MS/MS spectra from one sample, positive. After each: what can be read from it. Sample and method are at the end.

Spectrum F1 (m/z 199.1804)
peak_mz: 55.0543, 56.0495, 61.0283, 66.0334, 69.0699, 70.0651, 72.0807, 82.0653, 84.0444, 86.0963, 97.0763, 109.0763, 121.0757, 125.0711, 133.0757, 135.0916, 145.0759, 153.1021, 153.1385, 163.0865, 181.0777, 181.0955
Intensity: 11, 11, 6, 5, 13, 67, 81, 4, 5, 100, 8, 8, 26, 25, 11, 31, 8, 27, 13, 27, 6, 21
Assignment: C11H23N2O+; most likely C11H22N2O as [M+H]+. No structure assigned. Estimated probability 0.77. The spectrum may be mixed. Observed at 1.4 min. Energy setting: 50.
Peak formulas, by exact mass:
  153.1385 C9H17N2+ loss of C2H6O
  109.0763 C6H9N2+ loss of C5H14O
  97.0763 C5H9N2+
  86.0963 C5H12N+
  84.0444 C4H6NO+
  82.0653 C5H8N+
  72.0807 C4H10N+
  70.0651 C4H8N+
  69.0699 C5H9+
  66.0334 C4H4N+
  56.0495 C3H6N+
  55.0543 C4H7+

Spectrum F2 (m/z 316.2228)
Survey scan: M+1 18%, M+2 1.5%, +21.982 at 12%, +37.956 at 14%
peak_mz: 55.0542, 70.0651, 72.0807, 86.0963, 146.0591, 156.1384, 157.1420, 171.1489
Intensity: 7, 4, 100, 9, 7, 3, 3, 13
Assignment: Likely CC(C)C(N)C(=O)NC(C(=O)NC(C(=O)O)C(C)C)C(C)C or a close isomer (C15H29N3O4, [M+H]+). Estimated probability 0.77. Observed at 1.4 min. Energy setting: 50.
Peak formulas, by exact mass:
  171.1489 C9H19N2O+
  146.0591 C9H8NO+
  86.0963 C5H12N+
  72.0807 C4H10N+
  55.0542 C4H7+
Possible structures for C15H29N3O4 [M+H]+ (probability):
  CC(C)C(N)C(=O)NC(C(=O)NC(C(=O)O)C(C)C)C(C)C, p=0.77
  none of these, p=0.23

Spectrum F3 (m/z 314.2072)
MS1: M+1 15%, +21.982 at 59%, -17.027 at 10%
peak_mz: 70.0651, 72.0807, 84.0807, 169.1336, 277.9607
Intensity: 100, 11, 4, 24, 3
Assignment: [M+H]+ of C15H27N3O4; a weak lead is Pro-Val-Val, CC(C)C(NC(=O)C(NC(=O)C1CCCN1)C(C)C)C(=O)O or something close to it. Estimated probability 0.66. Observed at 1.4 min. Energy setting: 50.
Peak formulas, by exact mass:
  169.1336 C9H17N2O+
  84.0807 C5H10N+
  72.0807 C4H10N+
  70.0651 C4H8N+
Possible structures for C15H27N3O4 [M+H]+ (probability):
  Pro-Val-Val, CC(C)C(NC(=O)C(NC(=O)C1CCCN1)C(C)C)C(=O)O, p=0.66
  none of these, p=0.34

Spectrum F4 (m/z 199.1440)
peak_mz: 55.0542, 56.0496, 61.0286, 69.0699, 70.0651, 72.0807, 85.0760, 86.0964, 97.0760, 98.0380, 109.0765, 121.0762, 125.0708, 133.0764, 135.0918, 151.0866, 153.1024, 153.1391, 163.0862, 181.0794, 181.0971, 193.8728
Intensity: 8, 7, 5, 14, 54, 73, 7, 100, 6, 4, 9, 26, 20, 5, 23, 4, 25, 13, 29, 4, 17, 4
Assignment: C10H19N2O2+; most likely C10H18N2O2 as [M+H]+. No structure assigned. Estimated probability 0.82. The spectrum may be mixed. Observed at 1.4 min. Energy setting: 50.
Peak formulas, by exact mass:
  153.1391 C9H17N2+ loss of CH2O2
  153.1024 C8H13N2O+ loss of C2H6O
  135.0918 C8H11N2+ loss of C2H8O2
  133.0764 C8H9N2+ loss of C2H10O2
  125.0708 C6H9N2O+ loss of C4H10O
  121.0762 C7H9N2+ loss of C3H10O2
  109.0765 C6H9N2+ loss of C4H10O2
  97.0760 C5H9N2+
  86.0964 C5H12N+
  85.0760 C4H9N2+
  72.0807 C4H10N+
  70.0651 C4H8N+
  69.0699 C5H9+
  61.0286 C2H5O2+
  56.0496 C3H6N+
  55.0542 C4H7+

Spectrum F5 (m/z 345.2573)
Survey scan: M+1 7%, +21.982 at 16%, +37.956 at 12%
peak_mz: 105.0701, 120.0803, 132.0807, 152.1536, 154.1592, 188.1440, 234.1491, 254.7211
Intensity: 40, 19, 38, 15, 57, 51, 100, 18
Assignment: [M+H]+ of C17H33N3O4; a weak lead is Leu-Ile-Val, CCC(C)C(NC(=O)C(N)CC(C)C)C(=O)NC(C(=O)O)C(C)C or something close to it. What was isolated is the M+1 isotope of that ion. Estimated probability 0.51. Observed at 1.4 min. Energy setting: 50.

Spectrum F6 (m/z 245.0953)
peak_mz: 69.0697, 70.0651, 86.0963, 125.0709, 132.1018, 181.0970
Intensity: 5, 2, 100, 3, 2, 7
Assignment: C10H17N2O3S+; most likely C10H16N2O3S as [M+H]+. No structure assigned. Estimated probability 0.76. The spectrum may be mixed. Observed at 1.4 min. Energy setting: 50.
Peak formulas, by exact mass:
  181.0970 C9H13N2O2+ loss of CH4OS
  86.0963 C5H12N+
  69.0697 C5H9+
Possible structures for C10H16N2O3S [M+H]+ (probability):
  Cyclo(L-Pro-OMet), C[S+]([O-])CCC1NC(=O)C2CCCN2C1=O, p=0.15
  none of these, p=0.85

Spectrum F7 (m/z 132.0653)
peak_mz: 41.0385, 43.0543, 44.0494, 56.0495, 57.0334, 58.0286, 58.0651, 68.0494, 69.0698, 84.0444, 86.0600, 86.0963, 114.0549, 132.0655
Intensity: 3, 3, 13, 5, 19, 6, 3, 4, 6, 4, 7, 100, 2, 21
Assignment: Composition C5H10NO3+; not identified further. Much of the strong signal is not assigned to this ion. The spectrum may be mixed. Observed at 1.4 min. Energy setting: 50.

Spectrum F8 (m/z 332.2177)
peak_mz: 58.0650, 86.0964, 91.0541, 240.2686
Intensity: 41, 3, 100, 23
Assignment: Ion formula probably C15H30N3O5+. This ion alone may not settle the call. Estimated probability 0.79. The spectrum may be mixed. Observed at 1.4 min. Energy setting: 50.
Peak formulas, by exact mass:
  91.0541 C7H7+
  58.0650 C3H8N+

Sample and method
Source: Escherichia coli
Instrument: Thermo Orbitrap Exploris 240
Run details: dose: 4x MIC; time: 2 h; strain: clinical isolate; material: culture supernatant
Project: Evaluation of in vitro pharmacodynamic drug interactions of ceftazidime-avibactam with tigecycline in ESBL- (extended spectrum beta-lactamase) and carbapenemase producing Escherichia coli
